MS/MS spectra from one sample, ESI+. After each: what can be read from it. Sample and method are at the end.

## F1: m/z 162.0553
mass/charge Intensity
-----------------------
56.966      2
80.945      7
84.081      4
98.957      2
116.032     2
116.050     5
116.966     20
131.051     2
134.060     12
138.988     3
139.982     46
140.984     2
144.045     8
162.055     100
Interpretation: Ion C9H8NO2+, likely [M+H]+ of C9H7NO2; structure open. tR 1.7 min.

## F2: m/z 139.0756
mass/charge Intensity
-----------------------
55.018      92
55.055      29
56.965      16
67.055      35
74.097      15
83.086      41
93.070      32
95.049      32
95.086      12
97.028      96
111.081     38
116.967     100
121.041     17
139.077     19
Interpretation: Ion formula C8H11O2+; adduct and structure open. tR 1.7 min.
Peak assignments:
55.018 C3H3O+
55.055 C4H7+
67.055 C5H7+
83.086 C6H11+
93.070 C7H9+
95.049 C6H7O+
95.086 C7H11+
97.028 C5H5O2+
111.081 C7H11O+

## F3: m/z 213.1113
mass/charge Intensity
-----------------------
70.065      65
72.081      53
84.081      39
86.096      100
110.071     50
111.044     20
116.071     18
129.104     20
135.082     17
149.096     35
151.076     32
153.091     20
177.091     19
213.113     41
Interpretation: Precursor loses 2 H2O to 177.091, C2H4O2 to 153.091, CH2O2 + H2O to 149.096. Small ions: 84.081 C5H10N+, 72.081 C4H10N+, 70.065 C4H8N+. Commonly read as 84.081 (lysine or pipecolate immonium), 70.065 (proline immonium), though other structures fit. tR 1.7 min.

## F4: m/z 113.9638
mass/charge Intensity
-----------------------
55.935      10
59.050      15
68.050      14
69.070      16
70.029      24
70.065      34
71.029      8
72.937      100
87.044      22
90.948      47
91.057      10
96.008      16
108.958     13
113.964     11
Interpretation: Likely iron adduct ion: FeC2H4NO+. tR 1.7 min.

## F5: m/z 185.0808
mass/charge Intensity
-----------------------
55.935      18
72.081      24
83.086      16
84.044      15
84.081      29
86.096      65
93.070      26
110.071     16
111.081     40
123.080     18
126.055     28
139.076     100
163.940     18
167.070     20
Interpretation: Precursor loses H2O to 167.070, CH2O2 to 139.076, C2H2O3 to 111.081. Small ions: 93.070 C7H9+, 83.086 C6H11+. tR 1.7 min.

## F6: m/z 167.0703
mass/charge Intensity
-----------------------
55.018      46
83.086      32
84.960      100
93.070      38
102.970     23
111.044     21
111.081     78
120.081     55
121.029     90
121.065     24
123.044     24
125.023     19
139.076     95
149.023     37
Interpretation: Precursor loses CO to 139.076, CH2O2 to 121.065, C2H6O to 121.029, C2H2O3 to 93.070. Small ions: 93.070 C7H9+, 55.018 C3H3O+. tR 1.7 min.

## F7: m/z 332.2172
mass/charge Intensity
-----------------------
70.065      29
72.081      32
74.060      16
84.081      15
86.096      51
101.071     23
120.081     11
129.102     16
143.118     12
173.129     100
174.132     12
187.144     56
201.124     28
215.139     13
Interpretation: Ion C15H30N3O5+, likely [M+H]+ of C15H29N3O5; structure open. tR 1.7 min.
Ranked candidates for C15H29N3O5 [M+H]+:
20% Thr-Val-Leu, CC(C)CC(NC(=O)C(NC(=O)C(N)C(C)O)C(C)C)C(=O)O
14% Thr-Val-Ile, CCC(C)C(NC(=O)C(NC(=O)C(N)C(C)O)C(C)C)C(=O)O
66% not listed
Peak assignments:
70.065 C4H8N+
72.081 C4H10N+
74.060 C3H8NO+
84.081 C5H10N+
86.096 C5H12N+
101.071 C4H9N2O+
120.081 C8H10N+
129.102 C6H13N2O+
143.118 C7H15N2O+
173.129 C8H17N2O2+
187.144 C9H19N2O2+
201.124 C9H17N2O3+
215.139 C10H19N2O3+

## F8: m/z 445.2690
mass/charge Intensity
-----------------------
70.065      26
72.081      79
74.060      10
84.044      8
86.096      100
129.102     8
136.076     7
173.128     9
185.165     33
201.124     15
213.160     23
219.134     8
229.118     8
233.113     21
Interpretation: Best ion formula, uncertain: C20H37N4O7+. This ion alone may not settle the call. tR 1.7 min.
Peak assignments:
70.065 C4H8N+
72.081 C4H10N+
74.060 C3H8NO+
84.044 C4H6NO+
86.096 C5H12N+
129.102 C6H13N2O+
136.076 C8H10NO+
173.128 C8H17N2O2+
185.165 C10H21N2O+
201.124 C9H17N2O3+
213.160 C11H21N2O2+
219.134 C9H19N2O4+
229.118 C10H17N2O4+
233.113 C9H17N2O5+

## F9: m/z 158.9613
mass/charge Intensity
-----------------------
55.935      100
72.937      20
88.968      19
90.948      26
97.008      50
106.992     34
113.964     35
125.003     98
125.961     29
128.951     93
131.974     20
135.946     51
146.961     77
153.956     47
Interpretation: Likely inorganic or metal-containing ion. tR 1.7 min.

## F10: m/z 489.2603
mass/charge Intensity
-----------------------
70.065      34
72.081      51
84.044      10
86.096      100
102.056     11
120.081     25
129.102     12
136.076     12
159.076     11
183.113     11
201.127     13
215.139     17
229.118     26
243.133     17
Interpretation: Small ions: 120.081 C8H10N+, 102.056 C4H8NO2+, 86.096 C5H12N+, 84.044 C4H6NO+, 72.081 C4H10N+, 70.065 C4H8N+. Commonly read as 120.081 (phenylalanine immonium), 86.096 (leucine or isoleucine immonium), 70.065 (proline immonium), though other structures fit. Candidate ion formulas, none certain: C26H37N2O7+, score 0.12. tR 1.8 min.

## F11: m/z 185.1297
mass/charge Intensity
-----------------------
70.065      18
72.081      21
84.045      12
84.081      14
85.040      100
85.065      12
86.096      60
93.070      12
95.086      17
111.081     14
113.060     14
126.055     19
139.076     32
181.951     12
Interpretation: Best ion formula, uncertain: C9H17N2O2+. This scan alone may not settle the call. tR 1.8 min.
Peak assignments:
70.065 C4H8N+
72.081 C4H10N+
84.045 C4H6NO+
84.081 C5H10N+
85.040 C3H5N2O+
85.065 C5H9O+
86.096 C5H12N+
93.070 C7H9+
95.086 C7H11+
111.081 C7H11O+
113.060 C6H9O2+
126.055 C6H8NO2+
139.076 C8H11O2+

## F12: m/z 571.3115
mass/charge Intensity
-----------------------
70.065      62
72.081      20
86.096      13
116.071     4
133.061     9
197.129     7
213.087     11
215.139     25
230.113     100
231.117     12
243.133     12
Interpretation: Small ions: 86.096 C5H12N+, 72.081 C4H10N+, 70.065 C4H8N+. Commonly read as 70.065 (proline immonium), though other structures fit. tR 1.8 min.

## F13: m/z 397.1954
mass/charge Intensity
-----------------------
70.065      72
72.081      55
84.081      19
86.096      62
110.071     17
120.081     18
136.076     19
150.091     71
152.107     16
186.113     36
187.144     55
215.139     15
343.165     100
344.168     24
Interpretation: Ion C19H29N2O7+, likely [M+H]+ of C19H28N2O7; structure open. tR 1.8 min.
Peak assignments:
70.065 C4H8N+
72.081 C4H10N+
84.081 C5H10N+
86.096 C5H12N+
120.081 C8H10N+
136.076 C8H10NO+
150.091 C9H12NO+
152.107 C9H14NO+
186.113 C9H16NO3+
187.144 C9H19N2O2+
215.139 C10H19N2O3+
343.165 C19H23N2O4+

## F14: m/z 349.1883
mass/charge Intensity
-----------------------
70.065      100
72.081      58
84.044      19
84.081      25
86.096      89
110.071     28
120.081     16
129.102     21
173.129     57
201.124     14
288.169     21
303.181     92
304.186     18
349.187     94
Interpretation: Small ions: 120.081 C8H10N+, 86.096 C5H12N+, 84.081 C5H10N+, 84.044 C4H6NO+, 72.081 C4H10N+, 70.065 C4H8N+. Commonly read as 120.081 (phenylalanine immonium), 86.096 (leucine or isoleucine immonium), 84.081 (lysine or pipecolate immonium), though other structures fit. Candidate ion formulas, none certain: C17H25N4O4+, score 0.21. tR 1.8 min.

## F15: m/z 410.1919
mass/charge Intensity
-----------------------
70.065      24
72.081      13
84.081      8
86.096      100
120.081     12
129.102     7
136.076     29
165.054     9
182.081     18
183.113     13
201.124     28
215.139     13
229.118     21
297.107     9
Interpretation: [M+H]+ of C19H27N3O7; a weak lead is Ile-Asp-Tyr, CCC(C)C(N)C(=O)NC(CC(=O)O)C(=O)NC(Cc1ccc(O)cc1)C(=O)O or something close to it. Class: Polypeptides. tR 1.9 min.
Ranked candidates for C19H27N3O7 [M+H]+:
37% Ile-Asp-Tyr, CCC(C)C(N)C(=O)NC(CC(=O)O)C(=O)NC(Cc1ccc(O)cc1)C(=O)O
8% Leu-Asp-Tyr, CC(C)CC(N)C(=O)NC(CC(=O)O)C(=O)NC(Cc1ccc(O)cc1)C(=O)O
55% not listed
Peak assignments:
70.065 C4H8N+
72.081 C4H10N+
84.081 C5H10N+
86.096 C5H12N+
120.081 C8H10N+
129.102 C6H13N2O+
136.076 C8H10NO+
165.054 C9H9O3+
182.081 C9H12NO3+
183.113 C9H15N2O2+
201.124 C9H17N2O3+
215.139 C10H19N2O3+
229.118 C10H17N2O4+
297.107 C13H17N2O6+

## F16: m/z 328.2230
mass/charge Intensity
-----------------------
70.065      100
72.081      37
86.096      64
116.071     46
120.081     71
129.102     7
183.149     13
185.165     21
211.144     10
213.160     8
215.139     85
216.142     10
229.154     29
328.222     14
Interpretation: Ion C16H30N3O4+, likely [M+H]+ of C16H29N3O4; structure open. Class: Carboxylic acids and derivatives. tR 1.9 min.
Ranked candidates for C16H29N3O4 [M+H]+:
9% Ile-Val-Pro, CCC(C)C(N)C(=O)NC(C(=O)N1CCCC1C(=O)O)C(C)C
7% Ile-Pro-Val, CCC(C)C(N)C(=O)N1CCCC1C(=O)NC(C(=O)O)C(C)C
3% Val-Ile-Pro, CCC(C)C(NC(=O)C(N)C(C)C)C(=O)N1CCCC1C(=O)O
81% not listed
Peak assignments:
70.065 C4H8N+
72.081 C4H10N+
86.096 C5H12N+
116.071 C5H10NO2+
120.081 C8H10N+
129.102 C6H13N2O+
183.149 C10H19N2O+
185.165 C10H21N2O+
211.144 C11H19N2O2+
213.160 C11H21N2O2+
215.139 C10H19N2O3+
229.154 C11H21N2O3+
328.222 C16H30N3O4+ (precursor)

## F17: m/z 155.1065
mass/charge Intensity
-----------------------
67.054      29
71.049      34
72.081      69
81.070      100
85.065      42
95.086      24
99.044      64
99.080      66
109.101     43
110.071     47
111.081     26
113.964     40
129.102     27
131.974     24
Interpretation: Precursor loses CH2O2 to 109.101, C4H8 to 99.044, C2H4O2 to 95.086. Small ions: 109.101 C8H13+, 95.086 C7H11+, 81.070 C6H9+, 67.054 C5H7+. tR 1.9 min.

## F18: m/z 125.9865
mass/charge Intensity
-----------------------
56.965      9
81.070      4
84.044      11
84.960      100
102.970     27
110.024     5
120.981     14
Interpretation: Likely calcium adduct ion: CaC3H4NO2+. tR 1.9 min.

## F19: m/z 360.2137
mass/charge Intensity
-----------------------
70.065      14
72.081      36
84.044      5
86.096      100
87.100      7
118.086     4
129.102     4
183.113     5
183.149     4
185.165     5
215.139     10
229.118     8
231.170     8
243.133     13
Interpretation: [M+H]+ of C16H29N3O6; a weak lead is Ile-Glu-Val, CCC(C)C(N)C(=O)NC(CCC(=O)O)C(=O)NC(C(=O)O)C(C)C or something close to it. tR 1.9 min.
Ranked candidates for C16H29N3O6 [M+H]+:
43% Ile-Glu-Val, CCC(C)C(N)C(=O)NC(CCC(=O)O)C(=O)NC(C(=O)O)C(C)C
9% Leu-Glu-Val, CC(C)CC(N)C(=O)NC(CCC(=O)O)C(=O)NC(C(=O)O)C(C)C
48% not listed
Peak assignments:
70.065 C4H8N+
72.081 C4H10N+
84.044 C4H6NO+
86.096 C5H12N+
118.086 C5H12NO2+
129.102 C6H13N2O+
183.113 C9H15N2O2+
183.149 C10H19N2O+
185.165 C10H21N2O+
215.139 C10H19N2O3+
229.118 C10H17N2O4+
231.170 C11H23N2O3+
243.133 C11H19N2O4+

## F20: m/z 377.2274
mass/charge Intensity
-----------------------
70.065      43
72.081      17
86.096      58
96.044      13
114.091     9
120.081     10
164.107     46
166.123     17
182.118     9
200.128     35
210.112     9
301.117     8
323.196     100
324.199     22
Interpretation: Ion C17H33N2O7+, likely [M+H]+ of C17H32N2O7; structure open. tR 1.9 min.
Peak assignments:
70.065 C4H8N+
72.081 C4H10N+
86.096 C5H12N+
96.044 C5H6NO+
114.091 C6H12NO+
120.081 C8H10N+
164.107 C10H14NO+
166.123 C10H16NO+
182.118 C10H16NO2+
200.128 C10H18NO3+
323.196 C17H27N2O4+

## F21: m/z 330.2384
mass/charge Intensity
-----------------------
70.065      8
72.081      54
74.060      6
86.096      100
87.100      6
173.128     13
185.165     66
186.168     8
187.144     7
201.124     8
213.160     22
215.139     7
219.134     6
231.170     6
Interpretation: Ion C16H32N3O4+, likely [M+H]+ of C16H31N3O4; structure open. tR 1.9 min.
Ranked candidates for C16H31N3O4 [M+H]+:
11% Leu-Val-Val, CC(C)CC(N)C(=O)NC(C(=O)NC(C(=O)O)C(C)C)C(C)C
5% Ile-Val-Val, CCC(C)C(N)C(=O)NC(C(=O)NC(C(=O)O)C(C)C)C(C)C
5% Val-Ile-Val, CCC(C)C(NC(=O)C(N)C(C)C)C(=O)NC(C(=O)O)C(C)C
3% Val-Leu-Val, CC(C)CC(NC(=O)C(N)C(C)C)C(=O)NC(C(=O)O)C(C)C
76% not listed
Peak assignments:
70.065 C4H8N+
72.081 C4H10N+
74.060 C3H8NO+
86.096 C5H12N+
173.128 C8H17N2O2+
185.165 C10H21N2O+
187.144 C9H19N2O2+
201.124 C9H17N2O3+
213.160 C11H21N2O2+
215.139 C10H19N2O3+
219.134 C9H19N2O4+
231.170 C11H23N2O3+

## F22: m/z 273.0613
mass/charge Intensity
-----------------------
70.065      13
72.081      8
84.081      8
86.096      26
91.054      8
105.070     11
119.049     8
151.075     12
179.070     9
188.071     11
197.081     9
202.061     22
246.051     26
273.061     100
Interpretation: Likely metal adduct ion. tR 2.0 min.

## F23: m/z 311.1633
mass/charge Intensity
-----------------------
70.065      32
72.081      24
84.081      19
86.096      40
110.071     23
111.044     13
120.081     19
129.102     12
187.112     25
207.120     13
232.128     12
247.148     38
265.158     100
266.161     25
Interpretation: Precursor loses CH2O2 to 265.158, CH2O2 + H2O to 247.148. Small ions: 120.081 C8H10N+, 86.096 C5H12N+, 84.081 C5H10N+, 72.081 C4H10N+, 70.065 C4H8N+. Commonly read as 120.081 (phenylalanine immonium), 86.096 (leucine or isoleucine immonium), 84.081 (lysine or pipecolate immonium), though other structures fit. tR 2.0 min.

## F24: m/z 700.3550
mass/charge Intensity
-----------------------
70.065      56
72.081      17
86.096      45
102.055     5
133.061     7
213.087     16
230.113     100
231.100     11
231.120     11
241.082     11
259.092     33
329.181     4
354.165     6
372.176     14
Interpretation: Ion C30H50N7O12+, likely [M+H]+ of C30H49N7O12; structure open. This scan alone may not settle the call. tR 2.0 min.
Ranked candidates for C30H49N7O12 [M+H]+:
38% CCC(C)C(NC(=O)C(CCC(=O)O)NC(=O)C(N)CCC(=O)O)C(=O)NC(C(=O)N1CCCC1C(=O)NC(CC(N)=O)C(=O)O)C(C)C
62% not listed
Peak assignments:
70.065 C4H8N+
72.081 C4H10N+
86.096 C5H12N+
102.055 C4H8NO2+
133.061 C4H9N2O3+
231.100 C10H11N6O+
231.120 C7H15N6O3+
259.092 C10H15N2O6+

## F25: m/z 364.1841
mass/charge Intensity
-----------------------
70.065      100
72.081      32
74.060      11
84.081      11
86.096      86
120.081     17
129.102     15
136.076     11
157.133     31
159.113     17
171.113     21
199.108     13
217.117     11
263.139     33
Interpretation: [M+H]+ of C18H25N3O5; a weak lead is Thr-Pro-Phe, CC(O)C(N)C(=O)N1CCCC1C(=O)NC(Cc1ccccc1)C(=O)O or something close to it. This scan alone may not settle the call. tR 2.0 min.
Ranked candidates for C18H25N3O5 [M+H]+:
60% Thr-Pro-Phe, CC(O)C(N)C(=O)N1CCCC1C(=O)NC(Cc1ccccc1)C(=O)O
40% not listed
Peak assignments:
70.065 C4H8N+
72.081 C4H10N+
74.060 C3H8NO+
84.081 C5H10N+
86.096 C5H12N+
120.081 C8H10N+
129.102 C6H13N2O+
136.076 C8H10NO+
157.133 C8H17N2O+
159.113 C7H15N2O2+
171.113 C8H15N2O2+
199.108 C9H15N2O3+
217.117 C9H17N2O4+
263.139 C14H19N2O3+

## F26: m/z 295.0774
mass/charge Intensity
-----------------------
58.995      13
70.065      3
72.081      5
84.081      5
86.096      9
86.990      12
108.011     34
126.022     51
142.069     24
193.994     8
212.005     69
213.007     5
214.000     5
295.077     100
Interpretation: Ion C10H19N2O4S2+, likely [M+H]+ of C10H18N2O4S2; structure open. Class: Carboxylic acids and derivatives. tR 2.0 min.
Ranked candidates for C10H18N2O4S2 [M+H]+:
48% CCC(C)C1=NC(C(=O)NCCS(=O)(=O)O)CS1
52% not listed
Peak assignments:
58.995 C2H3S+
70.065 C4H8N+
72.081 C4H10N+
84.081 C5H10N+
86.096 C5H12N+
86.990 C3H3OS+
108.011 C2H6NO2S+
126.022 C2H8NO3S+
142.069 C7H12NS+
193.994 C5H8NO3S2+
212.005 C5H10NO4S2+
214.000 C8H8NO2S2+
295.077 C10H19N2O4S2+ (precursor)

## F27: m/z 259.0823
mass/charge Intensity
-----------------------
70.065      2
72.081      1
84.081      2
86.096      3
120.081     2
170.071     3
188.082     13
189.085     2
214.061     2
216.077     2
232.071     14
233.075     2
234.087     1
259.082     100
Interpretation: Ion C12H11N4O3+, likely [M+H]+ of C12H10N4O3; structure open. Class: Pteridines and derivatives. tR 2.0 min.
Ranked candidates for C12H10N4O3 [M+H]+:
17% 11-hydroxylumichrome, Cc1cc2nc3[nH]c(=O)[nH]c(=O)c3nc2cc1CO
4% 8-methoxy-7-methyl-1H-benzo[g]pteridine-2,4-dione, COc1cc2nc3[nH]c(=O)[nH]c(=O)c3nc2cc1C
3% 8-(hydroxymethyl)-7-methyl-1H-benzo[g]pteridine-2,4-dione, Cc1cc2nc3c(=O)[nH]c(=O)nc-3[nH]c2cc1CO (in silico)
76% not listed
Peak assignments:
170.071 C10H8N3+
188.082 C10H10N3O+
214.061 C11H8N3O2+
216.077 C11H10N3O2+
232.071 C11H10N3O3+
259.082 C12H11N4O3+ (precursor)

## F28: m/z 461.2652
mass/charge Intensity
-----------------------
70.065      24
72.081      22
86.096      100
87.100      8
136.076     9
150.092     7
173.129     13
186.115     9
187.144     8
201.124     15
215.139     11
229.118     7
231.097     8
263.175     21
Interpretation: Small ions: 86.096 C5H12N+, 72.081 C4H10N+, 70.065 C4H8N+. Commonly read as 86.096 (leucine or isoleucine immonium), 70.065 (proline immonium), though other structures fit. Candidate ion formulas, none certain: C25H37N2O6+, score 0.16. tR 2.0 min.

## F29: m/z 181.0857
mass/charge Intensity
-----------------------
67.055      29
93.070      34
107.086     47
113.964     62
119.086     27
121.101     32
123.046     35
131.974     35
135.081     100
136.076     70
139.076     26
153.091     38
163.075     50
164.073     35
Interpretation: Precursor loses H2O to 163.075, CO to 153.091, CH2O2 to 135.081, C2H2O3 to 107.086. Small ions: 119.086 C9H11+, 107.086 C8H11+, 93.070 C7H9+, 67.055 C5H7+. tR 2.1 min.

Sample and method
Organism: Mus musculus
Acquired on: Q-Exactive
Preparation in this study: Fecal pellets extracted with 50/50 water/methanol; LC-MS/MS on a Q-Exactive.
Run details: latitude and longitude as deposited: 32.84 N, 117.26 W; dose: 4 weeks; medium: high-fat diet; time: collection 5; extract: 50/50 water/methanol; treatment: room air control; cage: 11; genotype: LDLR knockout; material: feces; setting: On counter
Data set: Mouse Fecal Metabolites
